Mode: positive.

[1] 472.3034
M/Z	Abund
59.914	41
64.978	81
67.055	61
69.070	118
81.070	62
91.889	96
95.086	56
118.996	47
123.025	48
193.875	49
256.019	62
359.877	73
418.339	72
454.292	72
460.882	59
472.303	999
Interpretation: Ion formula probably C26H43NNaO5+. This scan alone may not settle the call. Elutes at 4.4 min.

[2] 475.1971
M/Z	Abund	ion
72.081	72
89.060	67	C4H9O2+
95.086	46	C7H11+
119.086	39
125.097	36
151.075	36
165.089	536	C8H14NaO2+
170.832	34
183.099	317	C8H16NaO3+
202.962	68	C4H4NaO6S+
245.724	33
261.286	40
265.105	999	C12H18NaO5+
266.108	132
345.062	43	C12H18NaO8S+
346.986	33
355.289	35
363.072	62	C12H20NaO9S+
Interpretation: Likely formula C20H36O9S ([M+Na]+, ion C20H36NaO9S+). Confidence 0.84. Elutes at 4.5 min.

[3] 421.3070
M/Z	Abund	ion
67.055	196	C5H7+
69.070	251	C5H9+
72.081	128	C4H10N+
81.070	196	C6H9+
109.101	190	C8H13+
114.091	553	C6H12NO+
131.118	366	C6H15N2O+
147.081	234	C10H11O+
151.076	110	C9H11O2+
155.010	184
163.075	135	C10H11O2+
175.075	196	C11H11O2+
183.042	115
255.174	118
273.185	183	C18H25O2+
344.259	142	C22H34NO2+ (loss of C2H7NO2)
403.296	999	C24H39N2O3+ (loss of H2O)
404.298	274
Interpretation: Likely formula C24H40N2O4 ([M+H]+, ion C24H41N2O4+). This scan alone may not settle the call. Confidence 0.76. Elutes at 4.6 min.

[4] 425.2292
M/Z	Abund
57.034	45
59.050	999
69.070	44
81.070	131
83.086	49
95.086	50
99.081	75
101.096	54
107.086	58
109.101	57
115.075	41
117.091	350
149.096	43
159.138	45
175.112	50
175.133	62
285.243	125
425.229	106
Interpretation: By mass alone: 117.091 C6H13O2+, 109.101 C8H13+, 107.086 C8H11+, 101.096 C6H13O+, 99.081 C6H11O+, 81.070 C6H9+, 59.050 C3H7O+. Candidate ion formulas, none certain: C19H38O8P+ (score 0.17, explains 93%). Elutes at 4.6 min.

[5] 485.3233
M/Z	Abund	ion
67.055	112	C5H7+
69.070	93	C5H9+
81.070	172	C6H9+
89.060	95
91.888	92
93.070	96	C7H9+
95.086	150	C7H11+
107.086	144	C8H11+
121.101	95	C9H13+
123.080	128	C8H11O+
145.101	92	C11H13+
161.132	98	C12H17+
162.112	297
187.148	93	C14H19+
339.268	108	C24H35O+
431.316	169	C27H43O4+ (loss of CH3NaO)
432.319	138
485.324	999	C28H46NaO5+ (precursor)
Interpretation: Ion formula probably C28H46NaO5+. Another ion of the same compound would help confirm this. Confidence 0.54. Elutes at 4.6 min.

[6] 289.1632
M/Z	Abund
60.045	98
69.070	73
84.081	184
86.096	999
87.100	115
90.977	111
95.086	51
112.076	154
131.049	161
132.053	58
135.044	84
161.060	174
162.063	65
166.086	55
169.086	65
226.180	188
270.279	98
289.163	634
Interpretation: By mass alone: 169.086 C9H13O3+, 166.086 C9H12NO2+, 112.076 C6H10NO+, 95.086 C7H11+, 86.096 C5H12N+, 84.081 C5H10N+, 69.070 C5H9+, 60.045 C2H6NO+. Possible markers: 86.096 (leucine or isoleucine immonium), 84.081 (lysine or pipecolate immonium). Elutes at 4.6 min.

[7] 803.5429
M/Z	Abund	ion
75.956	52
83.054	56
91.889	107
96.939	51
111.009	46
159.138	55	C9H19O2+
170.060	57
266.739	58
287.899	55
353.337	62
413.266	999	C24H38NaO4+
414.270	296
719.101	64
744.570	64
Interpretation: Ion formula probably C48H76NaO8+. This scan alone may not settle the call. Confidence 0.74. Elutes at 4.7 min.

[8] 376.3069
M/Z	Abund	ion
67.055	506	C5H7+
81.070	602	C6H9+
93.070	334	C7H9+
95.086	398	C7H11+
97.101	309	C7H13+
107.086	324	C8H11+
109.101	760	C8H13+
121.101	304	C9H13+
125.096	378	C8H13O+
135.117	472	C10H15+
149.133	552	C11H17+
155.107	757	C9H15O2+
173.117	999	C9H17O3+
195.138	855	C12H19O2+
201.149	877	C11H21O3+
217.143	314	C11H21O4+
241.180	363
277.216	720	C18H29O2+ (loss of C2H13NO3)
Interpretation: Likely formula C20H38O5 ([M+NH4]+, ion C20H42NO5+). Confidence 0.88. Elutes at 4.7 min.

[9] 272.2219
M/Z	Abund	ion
67.055	50	C5H7+
81.070	90	C6H9+
83.086	41	C6H11+
90.977	151
95.085	96	C7H11+
97.101	73	C7H13+
107.086	59	C8H11+
109.101	43	C8H13+
121.101	61	C9H13+
125.096	39
163.148	139	C12H19+
173.133	69	C13H17+ (loss of C2H13NO3)
180.175	234	C12H22N+ (loss of C3H8O3)
181.159	81	C12H21O+ (loss of C3H9NO2)
208.170	79	C13H22NO+ (loss of C2H8O2)
226.180	999	C13H24NO2+ (loss of C2H6O)
227.184	149
228.196	62	C13H26NO2+ (loss of C2H4O)
Interpretation: Likely formula C15H29NO3 ([M+H]+, ion C15H30NO3+). Confidence 0.84. Elutes at 4.7 min.

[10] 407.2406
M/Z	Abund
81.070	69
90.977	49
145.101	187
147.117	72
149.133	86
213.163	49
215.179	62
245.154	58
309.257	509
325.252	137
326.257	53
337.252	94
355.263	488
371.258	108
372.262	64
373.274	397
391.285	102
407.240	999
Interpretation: Ion formula probably C21H36NaO6+. Another ion of the same compound would help confirm this. Some main peaks are unassigned, so the spectrum may be mixed. Elutes at 4.8 min.

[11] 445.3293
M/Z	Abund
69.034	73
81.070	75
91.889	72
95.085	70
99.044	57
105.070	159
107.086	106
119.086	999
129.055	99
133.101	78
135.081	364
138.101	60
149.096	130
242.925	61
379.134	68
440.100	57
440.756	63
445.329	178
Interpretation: By mass alone: 149.096 C10H13O+, 135.081 C9H11O+, 133.101 C10H13+, 129.055 C6H9O3+, 119.086 C9H11+, 107.086 C8H11+, 105.070 C8H9+, 99.044 C5H7O2+, 95.085 C7H11+, 81.070 C6H9+, 69.034 C4H5O+. Candidate ion formulas, none certain: C22H46N4O3P+ (score 0.09, explains 66%). Elutes at 4.8 min.

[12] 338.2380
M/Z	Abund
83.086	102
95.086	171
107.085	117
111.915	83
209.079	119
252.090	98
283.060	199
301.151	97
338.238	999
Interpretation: Ion formula probably C18H34NaO4+. The selected precursor is its M+1 isotope peak. Confidence 0.73. Elutes at 4.9 min.

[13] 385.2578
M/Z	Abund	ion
67.055	62	C5H7+
69.070	61	C5H9+
71.086	110	C5H11+
81.070	99	C6H9+
83.086	54	C6H11+
85.028	55	C4H5O2+
93.070	85	C7H9+
95.086	91	C7H11+
97.101	79	C7H13+
99.080	65	C6H11O+
107.086	68	C8H11+
109.101	100	C8H13+
119.086	58	C9H11+
121.101	51	C9H13+
133.101	64	C10H13+
293.211	999	C18H29O3+ (loss of C3H8O3)
294.214	179
367.248	84	C21H35O5+ (loss of H2O)
Interpretation: A weak lead: MG 18:3;O2, C21H36O6, [M+H]+. Confidence 0.58. Elutes at 4.9 min.

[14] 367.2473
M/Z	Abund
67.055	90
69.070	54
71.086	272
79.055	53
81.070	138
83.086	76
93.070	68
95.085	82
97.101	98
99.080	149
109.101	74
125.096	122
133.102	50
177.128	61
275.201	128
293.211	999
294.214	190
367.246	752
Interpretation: Candidate ion formulas, none certain: C21H35O5+ (score 0.51, explains 87%). Under C21H35O5+: peaks explained: 293.211 C18H29O3+, 275.201 C18H27O2+, 177.128 C12H17O+, 133.102 C10H13+, 125.096 C8H13O+, 109.101 C8H13+, 99.080 C6H11O+, 97.101 C7H13+, 95.085 C7H11+, 93.070 C7H9+, 83.086 C6H11+, 81.070 C6H9+, 79.055 C6H7+, 71.086 C5H11+, 69.070 C5H9+, 67.055 C5H7+. Elutes at 4.9 min.

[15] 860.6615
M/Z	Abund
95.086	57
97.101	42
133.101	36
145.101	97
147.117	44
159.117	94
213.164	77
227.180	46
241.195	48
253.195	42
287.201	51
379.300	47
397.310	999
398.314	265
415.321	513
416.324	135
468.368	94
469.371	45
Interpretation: By mass alone: 159.117 C12H15+, 145.101 C11H13+, 95.086 C7H11+. Elutes at 5.0 min.

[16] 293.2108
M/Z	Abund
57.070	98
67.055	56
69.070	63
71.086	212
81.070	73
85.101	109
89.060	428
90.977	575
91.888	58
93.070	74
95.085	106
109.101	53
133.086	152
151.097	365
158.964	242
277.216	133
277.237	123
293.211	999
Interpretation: Ion formula probably C18H29O3+. This scan alone may not settle the call. Elutes at 5.1 min.

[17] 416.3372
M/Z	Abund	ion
81.070	418	C6H9+
93.070	155	C7H9+
95.085	342	C7H11+
107.086	175	C8H11+
109.101	230	C8H13+
119.086	999	C9H11+
120.089	390
121.102	215	C9H13+
135.117	189	C10H15+
137.133	192	C10H17+
149.133	210	C11H17+
163.148	164	C12H19+
173.133	164	C13H17+
243.211	452
261.221	921
262.225	189
353.269	283	C21H37O4+ (loss of C2H9NO)
397.310	148
Interpretation: Ion formula probably C23H46NO5+. Confidence 0.59. Elutes at 5.1 min.

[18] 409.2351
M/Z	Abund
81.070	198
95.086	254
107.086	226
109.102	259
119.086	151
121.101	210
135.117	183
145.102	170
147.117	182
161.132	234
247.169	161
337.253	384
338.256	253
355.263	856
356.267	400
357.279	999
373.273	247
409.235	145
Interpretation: Ion formula probably C21H38KO5+. Another ion of the same compound would help confirm this. Elutes at 5.1 min.

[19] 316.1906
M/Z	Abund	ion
67.055	70	C5H7+
69.070	140	C5H9+
81.070	127	C6H9+
83.086	107	C6H11+
84.081	80	C5H10N+ tetrahydropyridinium (piperidine type)
86.097	999	C5H12N+
87.100	72
95.086	161	C7H11+
97.101	109	C7H13+
109.101	99	C8H13+
112.076	182	C6H10NO+
135.044	903	C8H7O2+
136.048	118
149.060	69	C9H9O2+
194.155	91	C12H20NO+
213.091	101	C14H13O2+
231.101	134	C14H15O3+ (loss of C5H11N)
316.191	692	C19H26NO3+ (precursor)
Interpretation: [M+H]+ of C19H25NO3, probably piperettine, O=C(CCCCC=Cc1ccc2c(c1)OCO2)N1CCCCC1. Confidence 0.76. Elutes at 5.1 min.
Structure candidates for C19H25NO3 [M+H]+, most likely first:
- piperettine, O=C(CCCCC=Cc1ccc2c(c1)OCO2)N1CCCCC1 0.76
- none of these 0.24

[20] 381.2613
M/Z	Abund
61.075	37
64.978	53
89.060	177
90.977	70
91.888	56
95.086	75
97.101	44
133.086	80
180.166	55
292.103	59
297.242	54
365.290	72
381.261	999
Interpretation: Ion formula C20H38NaO5+; adduct and structure open. Another ion of the same compound would help confirm this. Elutes at 5.1 min.

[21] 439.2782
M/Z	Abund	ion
54.960	39
59.050	99	C3H7O+
69.070	62	C5H9+
90.977	250
95.085	54	C7H11+
105.070	46	C8H9+
125.092	48
128.032	197	C3H7NNaO3+
142.939	222
151.075	67	C9H11O2+
155.010	161
158.964	76
196.985	51
201.165	64	C15H21+
352.246	153	C18H35NNaO4+ (loss of C3H5NO2)
412.116	66
427.399	54
439.278	999	C21H40N2NaO6+ (precursor)
Interpretation: Likely formula C21H40N2O6 ([M+Na]+, ion C21H40N2NaO6+). This scan alone may not settle the call. Confidence 0.91. Elutes at 5.2 min.

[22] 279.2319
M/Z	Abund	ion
55.055	74	C4H7+
67.055	623	C5H7+
69.070	69	C5H9+
79.054	100	C6H7+
80.948	146
81.070	999	C6H9+
90.977	71
93.070	127	C7H9+
95.086	908	C7H11+
107.086	85	C8H11+
109.101	440	C8H13+
121.101	117	C9H13+
123.117	232	C9H15+
135.117	106	C10H15+
137.133	165	C10H17+
149.023	153
173.133	91
279.232	247	C18H31O2+ (precursor)
Interpretation: A weak lead: FA 18:2;O, C18H32O3, [M+H-H2O]+. Confidence 0.55. Elutes at 5.2 min.

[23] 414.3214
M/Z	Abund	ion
71.086	87	C5H11+
81.070	85	C6H9+
90.977	52
95.086	48	C7H11+
99.080	50	C6H11O+
107.086	70	C8H11+
119.086	999	C9H11+
120.089	61
121.101	70	C9H13+
135.081	154	C9H11O+
135.117	86	C10H15+
149.133	52	C11H17+
175.112	64	C12H15O+
179.143	285	C12H19O+
180.147	47
277.216	197
351.253	583	C21H35O4+ (loss of C2H9NO)
352.256	159
Interpretation: Ion formula probably C23H44NO5+. Confidence 0.65. Elutes at 5.2 min.

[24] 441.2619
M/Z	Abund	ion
57.070	107	C4H9+
69.070	76	C5H9+
71.086	52	C5H11+
74.097	70
81.070	55	C6H9+
83.086	96	C6H11+
90.977	280
95.085	91	C7H11+
97.101	112	C7H13+
98.984	474	H4O4P+
109.101	61	C8H13+
119.086	64	C9H11+
149.097	88	C10H13O+
155.010	999	C3H8O5P+
158.964	181
165.091	74	C10H13O2+
173.021	104	C3H10O6P+
229.047	148	C6H14O7P+
Interpretation: A weak lead: LPG O-14:1, C20H41O8P, [M+H]+. Confidence 0.61. Elutes at 5.2 min.

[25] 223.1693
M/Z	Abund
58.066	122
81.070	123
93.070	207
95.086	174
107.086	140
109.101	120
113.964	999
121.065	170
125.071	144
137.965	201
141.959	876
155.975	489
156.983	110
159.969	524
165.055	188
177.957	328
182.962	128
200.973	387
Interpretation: Ion formula probably C14H23O2+. Some main peaks are unassigned, so the spectrum may be mixed. Elutes at 5.3 min.

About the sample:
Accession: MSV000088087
